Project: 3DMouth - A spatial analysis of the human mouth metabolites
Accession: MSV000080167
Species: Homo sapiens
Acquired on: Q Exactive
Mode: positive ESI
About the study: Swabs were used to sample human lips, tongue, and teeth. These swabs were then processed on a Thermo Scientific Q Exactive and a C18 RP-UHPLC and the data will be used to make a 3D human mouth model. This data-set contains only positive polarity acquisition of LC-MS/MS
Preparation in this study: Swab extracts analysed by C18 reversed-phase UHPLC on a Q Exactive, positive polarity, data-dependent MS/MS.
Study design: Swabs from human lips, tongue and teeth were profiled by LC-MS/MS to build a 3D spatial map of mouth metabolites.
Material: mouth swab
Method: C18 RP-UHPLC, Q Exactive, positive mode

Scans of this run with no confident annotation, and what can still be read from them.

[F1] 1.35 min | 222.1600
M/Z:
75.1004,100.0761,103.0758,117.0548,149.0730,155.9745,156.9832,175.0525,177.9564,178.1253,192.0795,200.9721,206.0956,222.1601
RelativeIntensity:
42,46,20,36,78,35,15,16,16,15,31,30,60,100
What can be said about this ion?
Fragments: 149.0730 C8H9N2O+, 100.0761 C5H10NO+. C12H20N3O+; most likely C12H19N3O as [M+H]+. No structure assigned. Much of the strong signal is not assigned to this ion.

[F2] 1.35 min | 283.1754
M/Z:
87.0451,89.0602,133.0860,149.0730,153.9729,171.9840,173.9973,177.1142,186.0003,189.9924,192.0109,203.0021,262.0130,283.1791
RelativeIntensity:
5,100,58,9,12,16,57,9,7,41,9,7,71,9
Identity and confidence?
Fragments: 177.1142 C8H17O4+, 89.0602 C4H9O2+, 87.0451 C4H7O2+. Tentatively Hexaethylene glycol, OCCOCCOCCOCCOCCOCCO (C12H26O7, [M+H]+). Much of the strong signal is not assigned to this ion.

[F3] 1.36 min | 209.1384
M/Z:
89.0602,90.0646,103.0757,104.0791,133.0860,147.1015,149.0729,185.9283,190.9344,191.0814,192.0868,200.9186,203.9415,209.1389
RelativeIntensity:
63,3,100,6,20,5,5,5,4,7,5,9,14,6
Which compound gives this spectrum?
Assigned ions: 147.1015 C7H15O3+, 103.0757 C5H11O2+, 89.0602 C4H9O2+. [M+H]+ of C9H20O5, probably COCCOCCOCCOCCO. Likely class: Organooxygen compounds. Estimated probability 0.73.
Structure candidates for C9H20O5 [M+H]+, most likely first: 73% COCCOCCOCCOCCO; 27% other

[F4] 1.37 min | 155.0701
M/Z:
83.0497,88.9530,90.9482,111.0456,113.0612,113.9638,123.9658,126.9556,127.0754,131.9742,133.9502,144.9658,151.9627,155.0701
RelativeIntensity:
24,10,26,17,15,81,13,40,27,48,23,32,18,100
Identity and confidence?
Reads as inorganic or metal-containing ion. May be an in-source fragment. Estimated probability 0.80.

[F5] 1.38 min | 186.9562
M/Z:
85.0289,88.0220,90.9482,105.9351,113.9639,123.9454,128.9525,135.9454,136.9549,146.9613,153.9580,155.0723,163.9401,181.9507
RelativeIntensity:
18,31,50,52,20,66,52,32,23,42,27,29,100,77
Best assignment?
Reads as inorganic or metal-containing ion. Estimated probability 0.80.

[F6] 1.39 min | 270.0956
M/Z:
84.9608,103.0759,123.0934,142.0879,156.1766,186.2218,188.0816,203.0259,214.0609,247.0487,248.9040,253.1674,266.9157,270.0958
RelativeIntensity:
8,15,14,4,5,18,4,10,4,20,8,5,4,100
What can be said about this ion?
Fragments with one fitting formula: 142.0879 C7H12NO2+, 123.0934 C7H11N2+. No confident formula. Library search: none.

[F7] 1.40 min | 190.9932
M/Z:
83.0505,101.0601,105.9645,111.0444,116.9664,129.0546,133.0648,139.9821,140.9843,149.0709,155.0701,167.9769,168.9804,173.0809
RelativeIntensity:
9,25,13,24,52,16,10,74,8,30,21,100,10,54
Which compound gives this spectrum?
Reads as inorganic or metal-containing ion. This scan alone may not settle the call. Estimated probability 0.78.

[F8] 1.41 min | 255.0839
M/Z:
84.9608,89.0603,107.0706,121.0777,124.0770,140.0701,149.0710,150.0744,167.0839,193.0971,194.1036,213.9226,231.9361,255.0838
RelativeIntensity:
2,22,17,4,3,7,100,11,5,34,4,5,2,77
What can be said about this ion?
Best ion formula, uncertain: C10H16NaO6+. This ion alone may not settle the call. Much of the strong signal is not assigned to this ion.

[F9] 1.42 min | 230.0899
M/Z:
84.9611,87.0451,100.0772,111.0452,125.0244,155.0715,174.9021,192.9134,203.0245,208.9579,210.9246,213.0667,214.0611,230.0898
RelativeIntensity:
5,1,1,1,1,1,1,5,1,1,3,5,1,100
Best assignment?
The ion is C10H13N3NaO2+. This ion alone may not settle the call.

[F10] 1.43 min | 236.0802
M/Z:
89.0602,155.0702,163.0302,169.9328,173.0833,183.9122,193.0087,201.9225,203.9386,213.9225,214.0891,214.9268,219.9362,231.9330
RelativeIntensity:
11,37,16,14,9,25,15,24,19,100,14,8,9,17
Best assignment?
Fragments with one fitting formula: 89.0602 C4H9O2+. No confident formula. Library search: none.

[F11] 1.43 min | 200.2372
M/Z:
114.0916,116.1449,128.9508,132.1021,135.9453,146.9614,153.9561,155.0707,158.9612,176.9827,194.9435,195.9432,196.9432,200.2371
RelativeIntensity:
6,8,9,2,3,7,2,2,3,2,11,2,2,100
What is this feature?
Best ion formula, uncertain: C13H30N+. This scan alone may not settle the call.

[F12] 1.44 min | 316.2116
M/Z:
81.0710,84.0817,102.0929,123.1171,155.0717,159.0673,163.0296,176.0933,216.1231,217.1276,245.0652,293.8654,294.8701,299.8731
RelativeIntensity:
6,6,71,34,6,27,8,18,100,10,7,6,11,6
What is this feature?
Tentative formulas, best first: C16H30NO5+ 0.59. If right, neutral C16H29NO5, [M+H]+. Under C16H30NO5+: assigned ions: 216.1231 C10H18NO4+, 102.0929 C5H12NO+. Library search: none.

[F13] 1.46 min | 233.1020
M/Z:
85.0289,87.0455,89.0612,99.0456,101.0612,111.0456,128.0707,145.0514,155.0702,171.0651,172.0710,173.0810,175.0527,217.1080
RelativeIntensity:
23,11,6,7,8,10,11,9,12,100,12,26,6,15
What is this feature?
Precursor loses C2H4O2 to 173.0810, C6H10O4 to 87.0455. Main product ions: 173.0810 C8H13O4+, 171.0651 C8H11O4+, 85.0289 C4H5O2+. Best ion formula, uncertain: C10H17O6+. Estimated probability 0.77.

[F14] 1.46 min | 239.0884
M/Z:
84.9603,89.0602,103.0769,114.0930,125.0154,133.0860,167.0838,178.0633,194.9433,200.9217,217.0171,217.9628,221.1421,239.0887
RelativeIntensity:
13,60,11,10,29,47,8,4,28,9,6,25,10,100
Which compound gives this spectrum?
Best ion formula, uncertain: C10H16NaO5+. This ion alone may not settle the call.

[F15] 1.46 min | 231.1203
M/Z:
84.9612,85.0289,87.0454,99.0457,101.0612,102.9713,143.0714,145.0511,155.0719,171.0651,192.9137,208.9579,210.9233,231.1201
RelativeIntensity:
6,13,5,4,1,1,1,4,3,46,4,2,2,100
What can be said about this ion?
Assigned ions: 87.0454 C4H7O2+, 85.0289 C4H5O2+. C9H20NaO5+; most likely C9H20O5 as [M+Na]+. No structure assigned.

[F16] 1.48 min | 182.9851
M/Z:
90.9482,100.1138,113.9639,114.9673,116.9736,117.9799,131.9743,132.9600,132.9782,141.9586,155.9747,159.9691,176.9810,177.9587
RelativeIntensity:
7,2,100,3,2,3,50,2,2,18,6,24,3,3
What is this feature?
Reads as inorganic or metal-containing ion. Estimated probability 0.80.

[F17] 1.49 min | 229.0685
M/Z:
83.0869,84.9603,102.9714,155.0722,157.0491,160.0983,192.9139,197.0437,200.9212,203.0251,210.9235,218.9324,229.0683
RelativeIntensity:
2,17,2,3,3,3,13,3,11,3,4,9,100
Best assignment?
Precursor loses CH4O to 197.0437. No confident formula. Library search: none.

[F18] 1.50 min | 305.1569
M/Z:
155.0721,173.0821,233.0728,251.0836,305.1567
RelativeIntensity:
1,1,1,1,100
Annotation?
Best ion formula, uncertain: C12H26NaO7+. This scan alone may not settle the call.

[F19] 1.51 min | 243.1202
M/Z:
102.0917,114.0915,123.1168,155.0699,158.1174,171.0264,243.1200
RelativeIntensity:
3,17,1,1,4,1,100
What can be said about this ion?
The ion is C10H20NaO5+. This ion alone may not settle the call.

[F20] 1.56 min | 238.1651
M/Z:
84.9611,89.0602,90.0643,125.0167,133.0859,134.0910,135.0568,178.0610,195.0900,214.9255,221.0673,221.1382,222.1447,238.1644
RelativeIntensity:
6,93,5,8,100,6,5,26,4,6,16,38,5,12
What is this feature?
Precursor loses NH3 to 221.1382. Fragment formulas: 221.1382 C10H21O5+, 89.0602 C4H9O2+. Tentatively 15-Crown-5, C1COCCOCCOCCOCCO1 (C10H20O5, [M+NH4]+). Likely class: Organooxygen compounds. Estimated probability 0.59.
Structure candidates, most likely first: 59% 15-Crown-5, C1COCCOCCOCCOCCO1 as [M+NH4]+; 5% 2-[2-[2-[2-(2-aminoethoxy)ethoxy]ethoxy]ethoxy]ethanol, NCCOCCOCCOCCOCCO as [M+H]+; 36% other

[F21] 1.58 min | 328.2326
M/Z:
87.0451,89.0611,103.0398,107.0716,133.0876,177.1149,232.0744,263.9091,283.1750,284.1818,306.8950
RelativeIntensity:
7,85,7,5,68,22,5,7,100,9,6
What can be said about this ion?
Precursor loses C2H7N to 283.1750. Fragment formulas: 283.1750 C12H27O7+, 89.0611 C4H9O2+. Best ion formula, uncertain: C14H34NO7+. Likely class: Organooxygen compounds. Estimated probability 0.90.

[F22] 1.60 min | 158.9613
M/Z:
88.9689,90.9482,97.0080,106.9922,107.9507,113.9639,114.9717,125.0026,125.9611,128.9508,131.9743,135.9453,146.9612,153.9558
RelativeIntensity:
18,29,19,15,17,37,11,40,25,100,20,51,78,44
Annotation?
Reads as inorganic or metal-containing ion. Estimated probability 0.80.

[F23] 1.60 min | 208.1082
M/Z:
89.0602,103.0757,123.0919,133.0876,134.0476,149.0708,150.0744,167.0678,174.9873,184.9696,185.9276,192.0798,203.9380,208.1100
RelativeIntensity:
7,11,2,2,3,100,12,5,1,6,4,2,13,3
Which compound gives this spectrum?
Fragments: 149.0708 C8H9N2O+, 103.0757 C5H11O2+. C10H14N3O2+; most likely C10H13N3O2 as [M+H]+. No structure assigned. Estimated probability 0.73.

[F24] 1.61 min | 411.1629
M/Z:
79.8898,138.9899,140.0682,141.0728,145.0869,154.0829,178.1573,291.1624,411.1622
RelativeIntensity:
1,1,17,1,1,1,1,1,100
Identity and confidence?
The ion is C18H28NaO9+. This ion alone may not settle the call.

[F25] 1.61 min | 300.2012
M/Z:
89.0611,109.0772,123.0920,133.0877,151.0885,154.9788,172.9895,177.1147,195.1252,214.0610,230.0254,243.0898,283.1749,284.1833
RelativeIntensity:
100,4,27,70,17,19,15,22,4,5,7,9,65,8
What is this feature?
Precursor loses NH3 to 283.1749. Fragments: 283.1749 C12H27O7+, 89.0611 C4H9O2+. [M+NH4]+ of C12H26O7, probably Hexaethylene glycol, OCCOCCOCCOCCOCCOCCO. Estimated probability 0.80.
Structure candidates for C12H26O7 [M+NH4]+, most likely first: 80% Hexaethylene glycol, OCCOCCOCCOCCOCCOCCO; 20% other

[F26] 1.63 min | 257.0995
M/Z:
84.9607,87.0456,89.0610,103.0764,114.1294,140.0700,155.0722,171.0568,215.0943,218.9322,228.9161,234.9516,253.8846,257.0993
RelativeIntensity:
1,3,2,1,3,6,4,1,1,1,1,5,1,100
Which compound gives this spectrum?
Best ion formula, uncertain: C10H18NaO6+. This ion alone may not settle the call.

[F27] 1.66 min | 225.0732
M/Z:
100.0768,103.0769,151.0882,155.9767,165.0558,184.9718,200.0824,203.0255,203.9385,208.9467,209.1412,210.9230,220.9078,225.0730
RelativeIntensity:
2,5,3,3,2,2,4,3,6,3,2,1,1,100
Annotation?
Best ion formula, uncertain: C9H14NaO5+. This ion alone may not settle the call.

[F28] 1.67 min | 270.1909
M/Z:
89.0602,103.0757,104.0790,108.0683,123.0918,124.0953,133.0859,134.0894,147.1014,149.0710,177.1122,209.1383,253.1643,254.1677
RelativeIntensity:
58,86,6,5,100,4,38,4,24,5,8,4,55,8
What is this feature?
Precursor loses NH3 to 253.1643. The ion is C11H28NO6+. Likely class: Organooxygen compounds. Estimated probability 1.00.

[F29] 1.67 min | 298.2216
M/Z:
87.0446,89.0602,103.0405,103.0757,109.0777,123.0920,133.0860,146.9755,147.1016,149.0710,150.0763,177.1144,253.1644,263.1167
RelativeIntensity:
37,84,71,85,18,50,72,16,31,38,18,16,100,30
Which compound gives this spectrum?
Precursor loses C2H7N to 253.1644. Main product ions: 253.1644 C11H25O6+, 103.0757 C5H11O2+, 103.0405 C4H7O3+, 89.0602 C4H9O2+. Best ion formula, uncertain: C13H32NO6+. Estimated probability 0.57.
